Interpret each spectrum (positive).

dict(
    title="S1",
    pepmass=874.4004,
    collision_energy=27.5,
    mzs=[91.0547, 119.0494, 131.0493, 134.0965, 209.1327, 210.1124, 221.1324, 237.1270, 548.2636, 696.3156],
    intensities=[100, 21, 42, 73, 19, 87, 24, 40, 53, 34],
    ion=["C7H7+", "C8H7O+", "C9H7O+", "C9H12N+", "C16H17+", "C11H16NO3+", "C17H17+", "C17H17O+", "C32H38NO7+", "C41H46NO9+"]
)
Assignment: C48H60NO14+; most likely C48H59NO14 as [M+H]+. No structure assigned. Likely class: Prenol lipids.

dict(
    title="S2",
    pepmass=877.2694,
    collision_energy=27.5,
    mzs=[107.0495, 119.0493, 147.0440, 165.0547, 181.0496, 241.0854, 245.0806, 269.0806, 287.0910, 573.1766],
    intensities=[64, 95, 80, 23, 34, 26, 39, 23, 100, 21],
    ion=["C7H7O+", "C8H7O+", "C9H7O2+", "C9H9O3+", "C9H9O4+", "C15H13O3+", "C14H13O4+", "C16H13O4+", "C16H15O5+", "C32H29O10+"]
)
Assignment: C48H45O16+; most likely C48H44O16 as [M+H]+. No structure assigned.

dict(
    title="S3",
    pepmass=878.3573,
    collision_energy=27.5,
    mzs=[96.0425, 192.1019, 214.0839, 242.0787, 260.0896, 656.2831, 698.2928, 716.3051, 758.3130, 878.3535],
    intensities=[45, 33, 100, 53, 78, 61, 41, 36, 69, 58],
    ion=["C3H7NNaO+", "C11H14NO2+", "C11H13NNaO2+", "C12H13NNaO3+", "C12H15NNaO4+", "C36H43NNaO9+", "C38H45NNaO10+", "C38H47NNaO11+", "", "C44H57NNaO16+ (precursor)"]
)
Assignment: Tentative composition C44H57NNaO16+.

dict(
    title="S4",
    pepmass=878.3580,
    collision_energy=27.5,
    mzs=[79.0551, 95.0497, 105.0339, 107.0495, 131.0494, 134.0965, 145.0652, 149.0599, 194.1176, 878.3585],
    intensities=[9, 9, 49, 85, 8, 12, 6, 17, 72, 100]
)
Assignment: By mass alone: 134.0965 C9H12N+, 107.0495 C7H7O+, 95.0497 C6H7O+.

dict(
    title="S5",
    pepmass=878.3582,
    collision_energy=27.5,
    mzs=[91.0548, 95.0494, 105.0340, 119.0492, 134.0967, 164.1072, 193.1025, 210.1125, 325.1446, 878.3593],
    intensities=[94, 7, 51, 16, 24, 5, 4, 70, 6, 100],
    ion=["C7H7+", "C6H7O+", "C7H5O+", "C8H7O+", "C9H12N+", "C10H14NO+", "", "C11H16NO3+", "C20H21O4+", "C46H56NO16+ (precursor)"]
)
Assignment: Tentative composition C46H56NO16+.

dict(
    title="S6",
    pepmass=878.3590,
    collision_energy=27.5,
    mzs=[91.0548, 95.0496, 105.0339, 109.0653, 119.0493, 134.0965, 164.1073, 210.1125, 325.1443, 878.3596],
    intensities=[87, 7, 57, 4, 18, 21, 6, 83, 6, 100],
    ion=["C7H7+", "C6H7O+", "C7H5O+", "C7H9O+", "C8H7O+", "C9H12N+", "C10H14NO+", "C11H16NO3+", "C20H21O4+", "C46H56NO16+ (precursor)"]
)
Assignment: Tentative composition C46H56NO16+.

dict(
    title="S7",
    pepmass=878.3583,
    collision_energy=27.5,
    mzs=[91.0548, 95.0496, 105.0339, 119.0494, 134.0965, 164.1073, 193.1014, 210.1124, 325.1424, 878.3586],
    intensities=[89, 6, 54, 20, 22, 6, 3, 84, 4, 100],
    ion=["C7H7+", "C6H7O+", "C7H5O+", "C8H7O+", "C9H12N+", "C10H14NO+", "", "C11H16NO3+", "", "C46H56NO16+ (precursor)"]
)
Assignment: Tentative composition C46H56NO16+.

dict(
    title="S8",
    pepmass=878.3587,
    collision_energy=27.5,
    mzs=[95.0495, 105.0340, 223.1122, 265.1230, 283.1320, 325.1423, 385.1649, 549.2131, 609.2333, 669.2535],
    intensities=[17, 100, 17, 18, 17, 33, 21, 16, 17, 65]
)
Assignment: By mass alone: 95.0495 C6H7O+.

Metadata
Organism listed for the study: Taxus wallichiana var. chinensis
Instrument: Q Exactive
Dataset: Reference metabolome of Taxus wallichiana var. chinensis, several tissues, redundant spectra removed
